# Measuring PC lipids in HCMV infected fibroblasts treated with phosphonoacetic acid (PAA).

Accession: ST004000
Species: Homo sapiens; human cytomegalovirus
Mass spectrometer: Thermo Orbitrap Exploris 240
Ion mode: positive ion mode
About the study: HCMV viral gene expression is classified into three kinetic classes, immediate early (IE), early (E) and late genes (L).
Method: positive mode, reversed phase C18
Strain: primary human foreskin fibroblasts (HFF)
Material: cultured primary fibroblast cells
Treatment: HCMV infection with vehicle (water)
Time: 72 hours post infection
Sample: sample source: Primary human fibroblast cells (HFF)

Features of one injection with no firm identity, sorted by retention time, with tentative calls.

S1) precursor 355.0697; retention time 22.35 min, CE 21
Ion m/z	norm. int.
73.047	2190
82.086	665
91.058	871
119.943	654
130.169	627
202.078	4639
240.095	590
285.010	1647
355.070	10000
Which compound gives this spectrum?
Likely siloxane background ion.

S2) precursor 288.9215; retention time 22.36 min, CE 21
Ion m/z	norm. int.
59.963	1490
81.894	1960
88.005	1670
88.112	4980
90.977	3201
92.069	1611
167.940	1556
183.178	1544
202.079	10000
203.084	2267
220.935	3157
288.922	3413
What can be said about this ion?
Likely inorganic or metal-containing ion. This scan alone may not settle the call. The spectrum may be mixed.

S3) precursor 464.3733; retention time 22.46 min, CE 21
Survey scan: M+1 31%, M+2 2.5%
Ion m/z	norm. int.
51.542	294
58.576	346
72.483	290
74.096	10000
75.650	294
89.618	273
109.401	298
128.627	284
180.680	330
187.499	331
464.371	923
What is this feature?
Best ion formula, uncertain: C28H50NO4+. This scan alone may not settle the call.

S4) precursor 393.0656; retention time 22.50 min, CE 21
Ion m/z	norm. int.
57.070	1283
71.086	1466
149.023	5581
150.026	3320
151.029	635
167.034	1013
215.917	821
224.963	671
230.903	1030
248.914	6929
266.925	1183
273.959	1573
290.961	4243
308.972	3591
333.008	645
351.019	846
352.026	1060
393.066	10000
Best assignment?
Unassigned. The spectrum may be mixed.

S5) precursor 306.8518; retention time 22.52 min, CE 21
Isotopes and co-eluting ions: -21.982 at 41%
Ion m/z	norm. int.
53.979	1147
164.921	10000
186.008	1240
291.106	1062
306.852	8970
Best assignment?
Likely inorganic or metal-containing ion.

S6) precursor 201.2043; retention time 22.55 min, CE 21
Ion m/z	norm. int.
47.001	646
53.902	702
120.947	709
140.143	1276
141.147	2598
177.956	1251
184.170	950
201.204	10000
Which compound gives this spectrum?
Ion formula C12H26NO+; adduct and structure open. What was isolated is the M+1 isotope of that ion.

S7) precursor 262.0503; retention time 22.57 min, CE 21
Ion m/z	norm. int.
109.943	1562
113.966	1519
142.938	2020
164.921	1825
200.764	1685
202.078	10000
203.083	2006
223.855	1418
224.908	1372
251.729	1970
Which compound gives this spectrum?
Likely inorganic or metal-containing ion.

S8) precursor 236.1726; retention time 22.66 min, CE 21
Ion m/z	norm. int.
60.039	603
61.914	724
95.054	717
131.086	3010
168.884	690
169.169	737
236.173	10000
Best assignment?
Best ion formula, uncertain: C15H23O2+. What was isolated is the M+1 isotope of that ion.

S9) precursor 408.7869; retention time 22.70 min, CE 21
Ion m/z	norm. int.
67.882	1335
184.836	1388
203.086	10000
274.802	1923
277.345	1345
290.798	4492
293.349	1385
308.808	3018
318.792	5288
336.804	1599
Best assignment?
Likely inorganic or metal-containing ion.

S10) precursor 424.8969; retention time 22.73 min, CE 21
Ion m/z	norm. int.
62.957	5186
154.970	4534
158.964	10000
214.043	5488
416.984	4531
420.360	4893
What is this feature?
Likely inorganic or metal-containing ion.

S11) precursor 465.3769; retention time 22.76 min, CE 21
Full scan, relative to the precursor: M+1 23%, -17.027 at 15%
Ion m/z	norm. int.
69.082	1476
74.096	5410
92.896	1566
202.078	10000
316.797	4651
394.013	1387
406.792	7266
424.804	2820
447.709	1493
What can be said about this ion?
Best ion formula, uncertain: C28H50NO4+. What was isolated is the M+1 isotope of that ion.

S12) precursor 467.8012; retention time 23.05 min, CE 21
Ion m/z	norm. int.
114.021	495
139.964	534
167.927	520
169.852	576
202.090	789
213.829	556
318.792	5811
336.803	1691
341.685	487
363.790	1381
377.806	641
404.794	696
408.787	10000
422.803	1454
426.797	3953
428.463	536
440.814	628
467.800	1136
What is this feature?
Likely inorganic or metal-containing ion. The spectrum may be mixed.

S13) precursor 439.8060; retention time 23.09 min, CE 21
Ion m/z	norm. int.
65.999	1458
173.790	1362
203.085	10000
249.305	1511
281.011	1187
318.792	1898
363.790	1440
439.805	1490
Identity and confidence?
Likely inorganic or metal-containing ion. This scan alone may not settle the call.

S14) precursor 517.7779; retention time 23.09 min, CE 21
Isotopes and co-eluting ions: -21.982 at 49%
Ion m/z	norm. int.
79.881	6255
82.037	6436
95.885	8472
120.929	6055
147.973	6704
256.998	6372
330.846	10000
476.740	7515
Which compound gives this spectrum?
Likely inorganic or metal-containing ion.

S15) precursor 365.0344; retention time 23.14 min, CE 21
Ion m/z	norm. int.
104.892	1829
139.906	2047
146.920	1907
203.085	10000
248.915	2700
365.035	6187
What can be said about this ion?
Likely inorganic or metal-containing ion.

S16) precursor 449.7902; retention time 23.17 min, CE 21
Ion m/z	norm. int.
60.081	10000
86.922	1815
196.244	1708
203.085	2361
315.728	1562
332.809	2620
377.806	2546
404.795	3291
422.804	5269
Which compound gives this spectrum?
Likely inorganic or metal-containing ion. The spectrum may be mixed.

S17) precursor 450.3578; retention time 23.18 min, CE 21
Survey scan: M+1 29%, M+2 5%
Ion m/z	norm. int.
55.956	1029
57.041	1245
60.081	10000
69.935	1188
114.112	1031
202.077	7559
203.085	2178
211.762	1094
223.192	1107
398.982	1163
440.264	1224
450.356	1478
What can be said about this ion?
Best ion formula, uncertain: C27H48NO4+. This scan alone may not settle the call.

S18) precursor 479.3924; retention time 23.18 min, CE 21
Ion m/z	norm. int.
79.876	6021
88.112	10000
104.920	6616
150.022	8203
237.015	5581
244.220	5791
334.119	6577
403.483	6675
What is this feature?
Best ion formula, uncertain: C29H52NO4+. What was isolated is the M+1 isotope of that ion.

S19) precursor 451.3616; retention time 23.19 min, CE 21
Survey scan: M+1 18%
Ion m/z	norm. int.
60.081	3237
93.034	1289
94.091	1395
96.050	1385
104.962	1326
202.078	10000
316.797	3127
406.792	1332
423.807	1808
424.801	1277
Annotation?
Best ion formula, uncertain: C27H48NO4+. What was isolated is the M+1 isotope of that ion.

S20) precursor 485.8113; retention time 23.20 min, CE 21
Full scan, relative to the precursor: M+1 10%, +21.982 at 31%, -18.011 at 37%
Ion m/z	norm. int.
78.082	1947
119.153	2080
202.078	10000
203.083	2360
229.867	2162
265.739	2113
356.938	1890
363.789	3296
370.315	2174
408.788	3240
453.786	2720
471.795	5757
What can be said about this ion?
Likely inorganic or metal-containing ion. This scan alone may not settle the call.

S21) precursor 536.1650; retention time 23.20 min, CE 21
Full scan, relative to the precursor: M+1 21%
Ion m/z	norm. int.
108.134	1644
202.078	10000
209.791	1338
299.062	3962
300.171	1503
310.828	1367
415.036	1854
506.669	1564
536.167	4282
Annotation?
Likely siloxane background ion. This scan alone may not settle the call.

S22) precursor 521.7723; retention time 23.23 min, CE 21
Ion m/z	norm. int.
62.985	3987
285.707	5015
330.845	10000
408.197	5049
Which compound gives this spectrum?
Likely inorganic or metal-containing ion.

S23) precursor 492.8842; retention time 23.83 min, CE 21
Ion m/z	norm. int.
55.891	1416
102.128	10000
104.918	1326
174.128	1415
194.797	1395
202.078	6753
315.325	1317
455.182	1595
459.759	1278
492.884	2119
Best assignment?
Unknown. The spectrum may be mixed.

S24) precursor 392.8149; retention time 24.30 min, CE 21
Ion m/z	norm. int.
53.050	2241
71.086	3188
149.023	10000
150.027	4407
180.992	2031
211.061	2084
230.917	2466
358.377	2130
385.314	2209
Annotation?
No annotation. The spectrum may be mixed.

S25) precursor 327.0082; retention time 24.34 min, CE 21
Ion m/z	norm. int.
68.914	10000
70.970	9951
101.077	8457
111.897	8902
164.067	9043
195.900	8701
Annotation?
Likely inorganic or metal-containing ion.
